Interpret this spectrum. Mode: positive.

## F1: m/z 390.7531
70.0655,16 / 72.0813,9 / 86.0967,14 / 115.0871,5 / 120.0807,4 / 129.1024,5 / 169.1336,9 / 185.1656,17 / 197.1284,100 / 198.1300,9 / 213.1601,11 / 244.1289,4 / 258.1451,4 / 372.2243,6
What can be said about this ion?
Low-mass fragments fit 129.1024 C6H13N2O+, 86.0967 C5H12N+, 72.0813 C4H10N+, 70.0655 C4H8N+. Commonly read as 70.0655 (proline immonium), though other structures fit. No formula scored well. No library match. RT = 1.7 min

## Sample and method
Mass spectrometer: impact
Preparation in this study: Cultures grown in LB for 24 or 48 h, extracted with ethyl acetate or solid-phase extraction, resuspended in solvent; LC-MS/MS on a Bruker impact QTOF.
This injection: medium: LB; treatment: untreated control; run type: medium control
Study: Burkholderia trimethoprim LB
Tags: Burkholderia, Trimethoprim
